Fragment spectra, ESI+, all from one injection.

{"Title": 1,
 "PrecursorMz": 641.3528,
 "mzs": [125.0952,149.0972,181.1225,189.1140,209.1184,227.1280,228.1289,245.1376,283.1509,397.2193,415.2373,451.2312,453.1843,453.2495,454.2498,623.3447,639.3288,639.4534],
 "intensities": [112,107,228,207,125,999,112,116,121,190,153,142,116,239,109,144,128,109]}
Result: C33H53O12+; most likely C33H52O12 as [M+H]+. No structure assigned. A better scan would help confirm this. Confidence 0.80. Retention 5.6 min.
Assigned peaks: 125.0952 C8H13O+ | 149.0972 C10H13O+ | 181.1225 C11H17O2+ | 209.1184 C12H17O3+ | 227.1280 C12H19O4+ | 245.1376 C12H21O5+ | 451.2312 C24H35O8+ | 453.2495 C24H37O8+ | 623.3447 C33H51O11+ (loss of H2O)

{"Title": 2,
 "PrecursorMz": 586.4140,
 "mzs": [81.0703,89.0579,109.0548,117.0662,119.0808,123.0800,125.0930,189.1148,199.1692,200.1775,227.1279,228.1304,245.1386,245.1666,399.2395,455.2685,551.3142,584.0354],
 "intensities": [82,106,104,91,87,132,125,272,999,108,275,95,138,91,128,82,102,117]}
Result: Best ion formula, uncertain: C28H60NO11+. A better scan would help confirm this. Confidence 0.88. Retention 5.6 min.
Assigned peaks: 81.0703 C6H9+ | 123.0800 C8H11O+ | 189.1148 C12H15NO+• | 199.1692 C12H23O2+ | 227.1279 C12H19O4+ | 245.1386 C12H21O5+

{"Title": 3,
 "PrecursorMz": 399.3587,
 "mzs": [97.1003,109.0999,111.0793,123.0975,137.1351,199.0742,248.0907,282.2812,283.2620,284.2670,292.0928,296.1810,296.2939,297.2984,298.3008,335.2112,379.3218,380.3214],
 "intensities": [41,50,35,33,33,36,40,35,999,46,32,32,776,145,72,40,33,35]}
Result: C23H47N2O3+; most likely C23H46N2O3 as [M+H]+. No structure assigned. A better scan would help confirm this. Confidence 0.87. Retention 6.1 min.
Possible structures for C23H46N2O3 [M+H]+ (probability): pendecamaine, CCCCCCCCCCCCCCCC(=O)NCCC[N+](C)(C)CC(=O)[O-] (41%) | something else (59%)
Assigned peaks: 97.1003 C7H13+ | 283.2620 C18H35O2+ | 296.2939 C19H38NO+

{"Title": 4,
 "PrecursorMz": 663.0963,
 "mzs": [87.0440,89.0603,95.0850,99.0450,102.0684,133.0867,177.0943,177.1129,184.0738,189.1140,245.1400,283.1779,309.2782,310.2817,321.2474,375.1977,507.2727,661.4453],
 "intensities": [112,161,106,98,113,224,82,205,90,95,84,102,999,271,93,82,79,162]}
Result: Best ion formula, uncertain: C27H28KO17+. Retention 6.2 min.

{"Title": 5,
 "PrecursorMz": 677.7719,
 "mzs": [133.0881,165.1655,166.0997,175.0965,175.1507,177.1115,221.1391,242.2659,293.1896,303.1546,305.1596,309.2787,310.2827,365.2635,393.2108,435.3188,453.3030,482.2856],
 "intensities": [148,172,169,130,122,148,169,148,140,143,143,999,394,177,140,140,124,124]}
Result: No confident formula. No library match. Retention 6.2 min.

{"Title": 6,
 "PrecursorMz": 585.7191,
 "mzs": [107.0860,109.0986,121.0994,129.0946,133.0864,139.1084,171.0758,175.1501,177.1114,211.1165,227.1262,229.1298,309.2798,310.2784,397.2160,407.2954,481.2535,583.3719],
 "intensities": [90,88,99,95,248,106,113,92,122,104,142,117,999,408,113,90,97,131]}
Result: Fragments with one fitting formula: 133.0864 C6H13O3+, 107.0860 C8H11+. No confident formula. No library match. Retention 6.2 min.

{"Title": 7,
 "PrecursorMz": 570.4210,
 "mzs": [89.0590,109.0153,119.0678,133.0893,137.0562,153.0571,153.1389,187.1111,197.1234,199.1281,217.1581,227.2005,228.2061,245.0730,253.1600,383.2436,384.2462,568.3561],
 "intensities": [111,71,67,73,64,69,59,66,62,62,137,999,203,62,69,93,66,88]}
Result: Best ion formula, uncertain: C28H60NO10+. Confidence 0.65. Retention 6.3 min.
Possible structures for C28H56O10 [M+NH4]+ (probability): CCCCCCCCCCCC(=O)OCCOCCOCCOCCOCCOCCOCCOCCO (43%) | something else (57%)
Assigned peaks: 89.0590 C4H9O2+ | 187.1111 C13H15O+ | 217.1581 C15H21O+ | 227.2005 C14H27O2+ | 253.1600 C18H21O+

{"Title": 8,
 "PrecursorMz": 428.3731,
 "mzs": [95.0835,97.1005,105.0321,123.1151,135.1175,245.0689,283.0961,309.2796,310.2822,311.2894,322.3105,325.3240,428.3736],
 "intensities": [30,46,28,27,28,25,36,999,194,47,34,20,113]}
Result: The ion is C25H50NO4+. A better scan would help confirm this. Confidence 0.91. Retention 6.3 min.
Assigned peaks: 97.1005 C7H13+ | 309.2796 C20H37O2+ | 428.3736 precursor

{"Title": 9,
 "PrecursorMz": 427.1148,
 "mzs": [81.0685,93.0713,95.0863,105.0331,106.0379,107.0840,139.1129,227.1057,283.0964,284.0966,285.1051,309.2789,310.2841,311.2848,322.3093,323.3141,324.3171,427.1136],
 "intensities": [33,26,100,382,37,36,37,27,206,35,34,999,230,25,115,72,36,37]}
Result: Best ion formula, uncertain: C24H20NaO6+. Some main peaks are unassigned, so the spectrum may be mixed. Retention 6.4 min.

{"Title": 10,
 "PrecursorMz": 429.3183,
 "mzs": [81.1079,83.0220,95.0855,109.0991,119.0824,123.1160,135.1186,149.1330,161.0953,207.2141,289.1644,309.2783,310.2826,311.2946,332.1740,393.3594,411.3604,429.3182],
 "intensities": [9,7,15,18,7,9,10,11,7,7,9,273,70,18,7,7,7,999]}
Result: Tentatively Laureth-5, CCCCCCCCCCCCOCCOCCOCCOCCOCCO or a related isomer (C22H46O6, [M+Na]+). Class: Organooxygen compounds. Another ion of the same compound would help confirm this. Confidence 0.53. Retention 6.6 min.
Assigned peaks: 95.0855 C7H11+ | 149.1330 C11H17+ | 311.2946 C20H39O2+ | 429.3182 precursor

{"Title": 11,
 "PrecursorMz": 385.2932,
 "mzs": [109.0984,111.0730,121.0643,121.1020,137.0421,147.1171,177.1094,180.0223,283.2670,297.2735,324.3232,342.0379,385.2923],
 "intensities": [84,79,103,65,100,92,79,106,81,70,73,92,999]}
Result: Best ion formula, uncertain: C20H42NaO5+. Another ion of the same compound would help confirm this. Retention 6.6 min.

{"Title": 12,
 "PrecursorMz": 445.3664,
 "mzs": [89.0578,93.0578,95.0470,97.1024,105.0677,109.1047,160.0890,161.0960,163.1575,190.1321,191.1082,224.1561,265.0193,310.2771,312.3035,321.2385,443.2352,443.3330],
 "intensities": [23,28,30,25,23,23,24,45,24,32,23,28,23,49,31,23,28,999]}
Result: Best ion formula, uncertain: C29H49O3+. A better scan would help confirm this. Some main peaks are unassigned, so the spectrum may be mixed. Retention 6.7 min.

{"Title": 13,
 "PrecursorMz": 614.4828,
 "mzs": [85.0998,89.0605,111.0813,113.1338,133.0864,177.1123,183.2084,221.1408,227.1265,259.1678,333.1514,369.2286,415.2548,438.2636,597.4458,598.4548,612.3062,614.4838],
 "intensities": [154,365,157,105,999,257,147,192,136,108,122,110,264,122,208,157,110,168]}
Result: Best ion formula, uncertain: C31H68NO10+. Confidence 0.58. Retention 6.7 min.
Possible structures for C31H64O10 [M+NH4]+ (probability): CCCCCCCCCCCCCOCCOCCOCCOCCOCCOCCOCCOCCOCCO (21%) | something else (79%)
Assigned peaks: 89.0605 C4H9O2+ | 111.0813 C7H11O+ | 133.0864 C6H13O3+ | 177.1123 C8H17O4+ | 221.1408 C13H19NO2+• | 227.1265 C12H19O4+ | 259.1678 C17H23O2+ | 415.2548 C18H39O10+ | 598.4548 C30H64NO10+ (loss of CH4) | 614.4838 precursor

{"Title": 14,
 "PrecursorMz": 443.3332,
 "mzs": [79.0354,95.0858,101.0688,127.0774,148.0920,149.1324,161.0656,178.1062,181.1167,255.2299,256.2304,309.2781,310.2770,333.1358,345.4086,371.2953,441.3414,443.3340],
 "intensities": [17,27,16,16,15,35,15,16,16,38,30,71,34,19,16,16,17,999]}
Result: Fragments with one fitting formula: 149.1324 C11H17+, 95.0858 C7H11+. No confident formula. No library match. Retention 6.8 min.

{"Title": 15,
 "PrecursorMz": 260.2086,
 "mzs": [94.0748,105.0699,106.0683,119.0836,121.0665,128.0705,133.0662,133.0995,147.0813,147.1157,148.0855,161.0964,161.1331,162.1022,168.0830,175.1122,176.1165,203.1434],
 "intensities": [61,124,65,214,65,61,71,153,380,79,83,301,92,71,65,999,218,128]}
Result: No confident formula. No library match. Retention 6.8 min.

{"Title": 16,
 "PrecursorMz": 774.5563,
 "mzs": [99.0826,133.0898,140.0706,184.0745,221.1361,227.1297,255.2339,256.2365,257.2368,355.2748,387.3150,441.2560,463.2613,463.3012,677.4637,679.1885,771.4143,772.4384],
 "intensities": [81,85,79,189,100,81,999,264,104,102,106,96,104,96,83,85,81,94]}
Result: The ion is C38H80NO14+. A better scan would help confirm this. Retention 6.8 min.

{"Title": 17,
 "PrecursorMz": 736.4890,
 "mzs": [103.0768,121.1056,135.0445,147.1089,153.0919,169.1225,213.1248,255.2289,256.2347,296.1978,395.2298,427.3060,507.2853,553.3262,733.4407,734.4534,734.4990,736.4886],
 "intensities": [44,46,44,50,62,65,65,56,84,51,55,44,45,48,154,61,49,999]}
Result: Fragments with one fitting formula: 153.0919 C9H13O2+. No confident formula. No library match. Retention 6.9 min.

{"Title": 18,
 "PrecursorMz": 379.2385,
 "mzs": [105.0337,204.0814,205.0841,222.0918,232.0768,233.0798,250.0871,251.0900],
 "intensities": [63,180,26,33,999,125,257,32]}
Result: Tentatively Octocrylene, CCCCC(CC)COC(=O)C(C#N)=C(c1ccccc1)c1ccccc1 (C24H27NO2, [M+NH4]+). Some main peaks are unassigned, so the spectrum may be mixed. Retention 7.2 min.

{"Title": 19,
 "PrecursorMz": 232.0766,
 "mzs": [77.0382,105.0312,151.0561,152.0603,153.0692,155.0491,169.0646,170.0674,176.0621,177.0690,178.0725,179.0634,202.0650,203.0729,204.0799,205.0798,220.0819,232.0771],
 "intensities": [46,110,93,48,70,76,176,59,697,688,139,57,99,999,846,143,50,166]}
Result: Best ion formula, uncertain: C16H10NO+. Possibly formed in the source. Confidence 0.66. Retention 7.2 min.
Assigned peaks: 77.0382 C6H5+ | 155.0491 C11H7O+ (loss of C5H3N) | 176.0621 C14H8+• | 177.0690 C14H9+ (loss of C2HNO) | 202.0650 C15H8N+ (loss of CH2O) | 203.0729 C15H9N+• | 204.0799 C15H10N+ (loss of CO) | 232.0771 precursor

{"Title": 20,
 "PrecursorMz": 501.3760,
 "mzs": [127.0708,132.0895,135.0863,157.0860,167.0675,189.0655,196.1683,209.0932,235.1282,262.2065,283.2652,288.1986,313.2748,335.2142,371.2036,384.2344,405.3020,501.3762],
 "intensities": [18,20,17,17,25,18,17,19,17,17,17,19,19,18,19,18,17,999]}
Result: Best ion formula, uncertain: C26H54NaO7+. Another ion of the same compound would help confirm this. Retention 7.3 min.

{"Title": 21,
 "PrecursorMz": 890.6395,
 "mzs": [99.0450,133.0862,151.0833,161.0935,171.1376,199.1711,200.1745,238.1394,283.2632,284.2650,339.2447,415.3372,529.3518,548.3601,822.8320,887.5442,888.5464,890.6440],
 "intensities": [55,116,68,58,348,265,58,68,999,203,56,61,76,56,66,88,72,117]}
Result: Tentatively CCCCCCCCCCCCCCCC(=O)OCCOCCOCCOCCOCCOCCOCCOCCOCCOCCOCCOCCOCCOCCO or a related isomer (C44H88O16, [M+NH4]+). A better scan would help confirm this. Confidence 0.69. Retention 7.4 min.
Possible structures for C44H88O16 [M+NH4]+ (probability): CCCCCCCCCCCCCCCC(=O)OCCOCCOCCOCCOCCOCCOCCOCCOCCOCCOCCOCCOCCOCCO (69%) | something else (31%)
Assigned peaks: 99.0450 C5H7O2+ | 133.0862 C6H13O3+ | 171.1376 C10H19O2+ | 283.2632 C18H35O2+ | 415.3372 C31H43+ | 890.6440 precursor

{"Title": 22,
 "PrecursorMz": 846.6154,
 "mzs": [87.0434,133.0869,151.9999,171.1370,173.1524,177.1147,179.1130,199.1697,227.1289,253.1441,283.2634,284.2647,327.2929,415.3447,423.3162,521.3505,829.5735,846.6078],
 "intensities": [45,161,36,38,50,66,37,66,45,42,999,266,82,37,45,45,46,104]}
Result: Tentatively CCCCCCCCCCCCCCCC(=O)OCCOCCOCCOCCOCCOCCOCCOCCOCCOCCOCCOCCOCCO or a related isomer (C42H84O15, [M+NH4]+). A better scan would help confirm this. Confidence 0.69. Retention 7.4 min.
Possible structures for C42H84O15 [M+NH4]+ (probability): CCCCCCCCCCCCCCCC(=O)OCCOCCOCCOCCOCCOCCOCCOCCOCCOCCOCCOCCOCCO (69%) | something else (31%)
Assigned peaks: 87.0434 C4H7O2+ | 133.0869 C6H13O3+ | 199.1697 C12H23O2+ | 227.1289 C12H19O4+ | 253.1441 C14H21O4+ | 283.2634 C18H35O2+ | 846.6078 precursor

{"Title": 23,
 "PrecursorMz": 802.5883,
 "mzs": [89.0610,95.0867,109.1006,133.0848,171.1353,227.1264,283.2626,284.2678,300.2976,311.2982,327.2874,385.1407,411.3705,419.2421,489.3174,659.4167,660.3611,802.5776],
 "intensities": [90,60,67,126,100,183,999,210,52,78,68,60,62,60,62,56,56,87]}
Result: Tentatively CCCCCCCCCCCCCCCC(=O)OCCOCCOCCOCCOCCOCCOCCOCCOCCOCCOCCOCCO or a related isomer (C40H80O14, [M+NH4]+). A better scan would help confirm this. Confidence 0.62. Retention 7.4 min.
Possible structures for C40H80O14 [M+NH4]+ (probability): CCCCCCCCCCCCCCCC(=O)OCCOCCOCCOCCOCCOCCOCCOCCOCCOCCOCCOCCO (62%) | something else (38%)
Assigned peaks: 109.1006 C8H13+ | 227.1264 C12H19O4+ | 283.2626 C18H35O2+ | 327.2874 C20H39O3+ | 419.2421 C24H35O6+

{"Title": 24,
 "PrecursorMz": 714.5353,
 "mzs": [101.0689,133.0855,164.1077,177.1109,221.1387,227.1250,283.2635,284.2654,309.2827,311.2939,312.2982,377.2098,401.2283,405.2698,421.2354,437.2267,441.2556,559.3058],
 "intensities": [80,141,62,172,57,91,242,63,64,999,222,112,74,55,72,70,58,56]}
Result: Tentatively CCCCCCCCCCCCCCCC(=O)OCCOCCOCCOCCOCCOCCOCCOCCOCCOCCO or a related isomer (C36H72O12, [M+NH4]+). Class: Fatty Acyls. A better scan would help confirm this. Confidence 0.69. Retention 7.5 min.
Possible structures for C36H72O12 [M+NH4]+ (probability): CCCCCCCCCCCCCCCC(=O)OCCOCCOCCOCCOCCOCCOCCOCCOCCOCCO (69%) | something else (31%)
Assigned peaks: 133.0855 C6H13O3+ | 164.1077 C10H14NO+ | 221.1387 C10H21O5+ | 283.2635 C18H35O2+ | 311.2939 C20H39O2+

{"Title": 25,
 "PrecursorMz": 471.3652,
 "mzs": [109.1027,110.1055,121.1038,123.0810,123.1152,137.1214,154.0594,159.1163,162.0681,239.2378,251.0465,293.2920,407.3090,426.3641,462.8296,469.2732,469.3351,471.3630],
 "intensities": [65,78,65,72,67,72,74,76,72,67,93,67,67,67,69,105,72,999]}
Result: Best ion formula, uncertain: C25H52NaO6+. Another ion of the same compound would help confirm this. Retention 7.6 min.

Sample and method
Sample origin: Homo sapiens
Instrument: maXis
Treatment: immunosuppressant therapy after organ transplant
Clinical group: transplant recipients, chronic illness
Extract: methanol 100%
Material: face skin swab
Side: Left
Method: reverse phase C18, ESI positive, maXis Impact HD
Time: clinic visit
Data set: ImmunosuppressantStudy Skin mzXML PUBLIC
